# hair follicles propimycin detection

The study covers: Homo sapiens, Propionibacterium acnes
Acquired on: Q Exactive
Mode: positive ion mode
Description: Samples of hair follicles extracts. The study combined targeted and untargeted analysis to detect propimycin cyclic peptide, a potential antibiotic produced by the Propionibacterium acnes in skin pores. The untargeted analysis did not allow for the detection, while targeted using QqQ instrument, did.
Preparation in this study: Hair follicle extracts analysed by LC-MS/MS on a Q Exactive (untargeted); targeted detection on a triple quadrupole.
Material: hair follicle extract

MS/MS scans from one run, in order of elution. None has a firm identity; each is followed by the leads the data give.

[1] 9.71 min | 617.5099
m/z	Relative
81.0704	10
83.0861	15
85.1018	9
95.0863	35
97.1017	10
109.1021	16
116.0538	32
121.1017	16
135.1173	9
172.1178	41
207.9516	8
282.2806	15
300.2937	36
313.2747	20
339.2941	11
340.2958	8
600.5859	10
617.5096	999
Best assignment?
The ion is C37H70NaO5+. This ion alone may not settle the call.

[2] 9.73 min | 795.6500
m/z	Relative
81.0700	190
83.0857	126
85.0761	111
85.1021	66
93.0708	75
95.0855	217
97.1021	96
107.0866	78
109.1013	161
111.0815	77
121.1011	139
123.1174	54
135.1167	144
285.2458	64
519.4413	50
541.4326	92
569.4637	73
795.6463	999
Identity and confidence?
Best ion formula, uncertain: C49H88NaO6+.
Peak formulas, by exact mass: m/z 795.6463 C49H88NaO6+ precursor | m/z 109.1013 C8H13+ | m/z 107.0866 C8H11+ | m/z 97.1021 C7H13+ | m/z 95.0855 C7H11+ | m/z 93.0708 C7H9+ | m/z 85.1021 C6H13+ | m/z 83.0857 C6H11+ | m/z 81.0700 C6H9+

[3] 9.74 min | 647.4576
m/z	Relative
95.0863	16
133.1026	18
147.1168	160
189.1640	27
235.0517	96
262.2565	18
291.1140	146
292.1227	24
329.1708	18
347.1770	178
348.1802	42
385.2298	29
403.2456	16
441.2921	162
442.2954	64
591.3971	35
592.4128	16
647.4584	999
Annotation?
[M+H]+ of C42H63O3P; best candidate, uncertain: Irgafos 168, CC(C)(C)c1ccc(OP(Oc2ccc(C(C)(C)C)cc2C(C)(C)C)Oc2ccc(C(C)(C)C)cc2C(C)(C)C)c(C(C)(C)C)c1. Likely class: Benzene and substituted derivatives. Confidence 0.60.
Peak formulas, by exact mass: m/z 647.4584 C42H64O3P+ precursor | m/z 591.3971 C38H56O3P+ | m/z 347.1770 C20H28O3P+ | m/z 292.1227 C16H21O3P+• | m/z 291.1140 C16H20O3P+ | m/z 235.0517 C12H12O3P+ | m/z 189.1640 C14H21+ | m/z 147.1168 C11H15+ | m/z 95.0863 C7H11+
Possible structures for C42H63O3P [M+H]+ (probability): Irgafos 168, CC(C)(C)c1ccc(OP(Oc2ccc(C(C)(C)C)cc2C(C)(C)C)Oc2ccc(C(C)(C)C)cc2C(C)(C)C)c(C(C)(C)C)c1, p=60% | tris(3,5-ditert-butylphenyl) phosphite, CC(C)(C)c1cc(OP(Oc2cc(C(C)(C)C)cc(C(C)(C)C)c2)Oc2cc(C(C)(C)C)cc(C(C)(C)C)c2)cc(C(C)(C)C)c1, p=4% | none of these, p=36%

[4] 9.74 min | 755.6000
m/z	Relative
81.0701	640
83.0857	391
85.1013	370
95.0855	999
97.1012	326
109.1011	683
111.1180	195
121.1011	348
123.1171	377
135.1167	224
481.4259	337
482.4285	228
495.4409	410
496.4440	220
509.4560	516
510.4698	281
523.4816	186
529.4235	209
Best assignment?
Fragments with one fitting formula: 109.1011 C8H13+, 97.1012 C7H13+, 95.0855 C7H11+, 85.1013 C6H13+, 83.0857 C6H11+, 81.0701 C6H9+. No confident formula. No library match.

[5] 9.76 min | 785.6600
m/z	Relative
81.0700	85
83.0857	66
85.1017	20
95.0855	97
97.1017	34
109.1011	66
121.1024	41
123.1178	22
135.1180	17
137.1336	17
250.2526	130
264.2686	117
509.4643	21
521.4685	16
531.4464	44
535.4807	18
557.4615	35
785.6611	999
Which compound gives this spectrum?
Best ion formula, uncertain: C48H90NaO6+.

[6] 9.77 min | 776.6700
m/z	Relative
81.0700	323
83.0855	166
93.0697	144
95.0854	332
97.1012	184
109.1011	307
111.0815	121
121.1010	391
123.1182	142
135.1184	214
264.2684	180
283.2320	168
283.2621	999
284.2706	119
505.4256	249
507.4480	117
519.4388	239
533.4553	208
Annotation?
Fragments with one fitting formula: 109.1011 C8H13+, 97.1012 C7H13+, 95.0854 C7H11+, 93.0697 C7H9+, 83.0855 C6H11+, 81.0700 C6H9+. No confident formula. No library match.

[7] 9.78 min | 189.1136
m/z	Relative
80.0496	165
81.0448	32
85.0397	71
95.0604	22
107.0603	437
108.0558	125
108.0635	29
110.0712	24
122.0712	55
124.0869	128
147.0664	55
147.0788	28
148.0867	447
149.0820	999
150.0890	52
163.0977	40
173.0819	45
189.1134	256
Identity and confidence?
Best ion formula, uncertain: C10H13N4+. Confidence 0.88.
Peak formulas, by exact mass: m/z 189.1134 C10H13N4+ precursor | m/z 173.0819 C9H9N4+ | m/z 149.0820 C7H9N4+ | m/z 148.0867 C8H10N3+ | m/z 147.0664 C7H7N4+ | m/z 124.0869 C6H10N3+ | m/z 122.0712 C6H8N3+ | m/z 108.0558 C5H6N3+ | m/z 107.0603 C6H7N2+ | m/z 80.0496 C5H6N+

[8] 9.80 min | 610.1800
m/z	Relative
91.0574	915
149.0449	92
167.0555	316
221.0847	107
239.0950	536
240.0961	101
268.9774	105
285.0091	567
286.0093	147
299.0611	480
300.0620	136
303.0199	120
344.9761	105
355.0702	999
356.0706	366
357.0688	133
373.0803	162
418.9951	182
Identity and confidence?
Reads as siloxane background ion. Confidence 0.95.

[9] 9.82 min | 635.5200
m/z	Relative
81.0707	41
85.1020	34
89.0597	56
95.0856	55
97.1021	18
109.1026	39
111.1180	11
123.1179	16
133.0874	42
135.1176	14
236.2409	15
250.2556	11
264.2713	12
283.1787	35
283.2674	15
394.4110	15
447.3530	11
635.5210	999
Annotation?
Fragments with one fitting formula: 97.1021 C7H13+, 95.0856 C7H11+, 89.0597 C4H9O2+, 85.1020 C6H13+, 81.0707 C6H9+. Commonly read as 89.0597 (polyethylene glycol unit), though other structures fit. No confident formula. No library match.

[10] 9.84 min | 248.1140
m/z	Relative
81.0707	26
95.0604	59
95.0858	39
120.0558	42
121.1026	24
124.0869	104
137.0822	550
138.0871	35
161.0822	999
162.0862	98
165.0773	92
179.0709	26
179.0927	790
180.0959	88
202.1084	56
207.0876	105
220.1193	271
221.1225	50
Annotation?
Best ion formula, uncertain: C11H14N5O2+. Confidence 0.61.
Peak formulas, by exact mass: m/z 220.1193 C10H14N5O+ | m/z 207.0876 C9H11N4O2+ | m/z 202.1084 C10H12N5+ | m/z 179.0927 C8H11N4O+ | m/z 165.0773 C7H9N4O+ | m/z 161.0822 C8H9N4+ | m/z 137.0822 C6H9N4+ | m/z 124.0869 C6H10N3+ | m/z 120.0558 C6H6N3+ | m/z 95.0604 C5H7N2+

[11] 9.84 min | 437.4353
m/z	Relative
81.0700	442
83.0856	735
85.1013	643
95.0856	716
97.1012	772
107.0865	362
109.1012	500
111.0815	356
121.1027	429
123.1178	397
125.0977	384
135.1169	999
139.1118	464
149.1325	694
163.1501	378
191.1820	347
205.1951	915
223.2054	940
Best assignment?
Formula candidates: C29H57O2+ (71% of fragment height). If right, neutral C29H56O2, [M+H]+. If C29H57O2+: peaks explained: 223.2054 C15H27O+, 205.1951 C15H25+, 149.1325 C11H17+, 139.1118 C9H15O+, 109.1012 C8H13+, 107.0865 C8H11+, 97.1012 C7H13+, 95.0856 C7H11+, 85.1013 C6H13+, 83.0856 C6H11+, 81.0700 C6H9+. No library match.

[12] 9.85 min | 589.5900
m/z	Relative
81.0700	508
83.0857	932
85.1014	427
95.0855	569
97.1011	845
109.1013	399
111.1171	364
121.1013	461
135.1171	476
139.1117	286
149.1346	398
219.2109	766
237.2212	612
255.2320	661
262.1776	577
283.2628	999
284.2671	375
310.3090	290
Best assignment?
Likely formula C40H76O2 ([M+H]+, ion C40H77O2+). Confidence 0.83.
Peak formulas, by exact mass: m/z 283.2628 C18H35O2+ | m/z 255.2320 C16H31O2+ | m/z 237.2212 C16H29O+ | m/z 219.2109 C16H27+ | m/z 139.1117 C9H15O+ | m/z 111.1171 C8H15+ | m/z 109.1013 C8H13+ | m/z 97.1011 C7H13+ | m/z 95.0855 C7H11+ | m/z 85.1014 C6H13+ | m/z 83.0857 C6H11+ | m/z 81.0700 C6H9+

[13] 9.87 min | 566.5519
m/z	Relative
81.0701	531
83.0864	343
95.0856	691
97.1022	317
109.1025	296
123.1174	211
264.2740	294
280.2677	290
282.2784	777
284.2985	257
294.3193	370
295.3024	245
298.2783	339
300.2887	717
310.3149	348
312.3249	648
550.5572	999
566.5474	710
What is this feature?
The ion is C36H72NO3+. Confidence 0.96.
Peak formulas, by exact mass: m/z 566.5474 C36H72NO3+ precursor | m/z 312.3249 C20H42NO+ | m/z 300.2887 C18H38NO2+ | m/z 282.2784 C18H36NO+ | m/z 97.1022 C7H13+ | m/z 95.0856 C7H11+ | m/z 83.0864 C6H11+ | m/z 81.0701 C6H9+

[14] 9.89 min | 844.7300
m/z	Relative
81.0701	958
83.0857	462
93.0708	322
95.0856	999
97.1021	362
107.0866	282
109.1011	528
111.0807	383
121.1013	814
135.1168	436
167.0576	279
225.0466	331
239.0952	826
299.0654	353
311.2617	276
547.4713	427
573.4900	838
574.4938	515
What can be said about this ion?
Fragments with one fitting formula: 111.0807 C7H11O+, 109.1011 C8H13+, 97.1021 C7H13+, 95.0856 C7H11+, 93.0708 C7H9+, 83.0857 C6H11+, 81.0701 C6H9+. No confident formula. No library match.

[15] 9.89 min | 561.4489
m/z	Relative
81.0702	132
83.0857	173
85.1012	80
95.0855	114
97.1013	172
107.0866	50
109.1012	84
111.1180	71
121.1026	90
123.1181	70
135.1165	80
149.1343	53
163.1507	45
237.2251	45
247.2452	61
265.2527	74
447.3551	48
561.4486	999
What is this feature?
Best ion formula, uncertain: C33H62NaO5+.
Peak formulas, by exact mass: m/z 561.4486 C33H62NaO5+ precursor | m/z 265.2527 C18H33O+ | m/z 109.1012 C8H13+ | m/z 107.0866 C8H11+ | m/z 97.1013 C7H13+ | m/z 95.0855 C7H11+ | m/z 85.1012 C6H13+ | m/z 83.0857 C6H11+ | m/z 81.0702 C6H9+

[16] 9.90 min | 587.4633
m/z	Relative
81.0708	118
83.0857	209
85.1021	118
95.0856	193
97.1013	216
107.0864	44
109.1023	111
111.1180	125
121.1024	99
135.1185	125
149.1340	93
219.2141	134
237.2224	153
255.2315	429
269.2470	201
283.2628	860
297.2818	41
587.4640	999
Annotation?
Best ion formula, uncertain: C35H64NaO5+.
Peak formulas, by exact mass: m/z 587.4640 C35H64NaO5+ precursor | m/z 283.2628 C18H35O2+ | m/z 269.2470 C17H33O2+ | m/z 255.2315 C16H31O2+ | m/z 237.2224 C16H29O+ | m/z 107.0864 C8H11+ | m/z 97.1013 C7H13+ | m/z 95.0856 C7H11+ | m/z 85.1021 C6H13+ | m/z 83.0857 C6H11+ | m/z 81.0708 C6H9+

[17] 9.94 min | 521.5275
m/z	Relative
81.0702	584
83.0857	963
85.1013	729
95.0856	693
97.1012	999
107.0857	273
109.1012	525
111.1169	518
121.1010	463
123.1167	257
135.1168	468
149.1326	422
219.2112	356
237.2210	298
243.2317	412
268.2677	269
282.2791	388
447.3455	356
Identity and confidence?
Fragments with one fitting formula: 149.1326 C11H17+, 111.1169 C8H15+, 109.1012 C8H13+, 107.0857 C8H11+, 97.1012 C7H13+, 95.0856 C7H11+, 85.1013 C6H13+, 83.0857 C6H11+, 81.0702 C6H9+. Formula candidates: C35H69O2+ (87% of fragment height). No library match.

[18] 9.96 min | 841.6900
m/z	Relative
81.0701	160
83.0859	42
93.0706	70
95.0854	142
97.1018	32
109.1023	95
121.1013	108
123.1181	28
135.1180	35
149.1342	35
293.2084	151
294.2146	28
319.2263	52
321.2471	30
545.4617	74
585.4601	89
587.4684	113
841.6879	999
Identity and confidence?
Fragments with one fitting formula: 97.1018 C7H13+, 95.0854 C7H11+, 93.0706 C7H9+, 83.0859 C6H11+, 81.0701 C6H9+. No confident formula. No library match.

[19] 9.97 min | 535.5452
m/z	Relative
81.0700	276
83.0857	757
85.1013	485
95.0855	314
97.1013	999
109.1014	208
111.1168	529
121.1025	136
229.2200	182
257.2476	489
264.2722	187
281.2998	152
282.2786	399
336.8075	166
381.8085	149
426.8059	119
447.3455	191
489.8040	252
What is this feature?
Likely formula C36H70O2 ([M+H]+, ion C36H71O2+). Confidence 0.91.
Peak formulas, by exact mass: m/z 257.2476 C16H33O2+ | m/z 111.1168 C8H15+ | m/z 109.1014 C8H13+ | m/z 97.1013 C7H13+ | m/z 95.0855 C7H11+ | m/z 85.1013 C6H13+ | m/z 83.0857 C6H11+ | m/z 81.0700 C6H9+
Possible structures for C36H70O2 [M+H]+ (probability): icos-11-enyl hexadecanoate, CCCCCCCCC=CCCCCCCCCCCOC(=O)CCCCCCCCCCCCCCC, p=30% | Oleyl stearate, CCCCCCCCC=CCCCCCCCCOC(=O)CCCCCCCCCCCCCCCCC, p=7% | none of these, p=63%

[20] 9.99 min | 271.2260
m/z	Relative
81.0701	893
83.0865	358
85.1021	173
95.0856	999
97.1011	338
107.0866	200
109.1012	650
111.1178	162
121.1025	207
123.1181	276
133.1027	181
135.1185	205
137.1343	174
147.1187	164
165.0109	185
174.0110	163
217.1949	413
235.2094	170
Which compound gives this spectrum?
Mass differences fit 3 H2O to 217.1949. Fragments with one fitting formula: 111.1178 C8H15+, 109.1012 C8H13+, 97.1011 C7H13+, 95.0856 C7H11+, 85.1021 C6H13+, 81.0701 C6H9+. Formula candidates: C16H31O3+ (49% of fragment height). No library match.
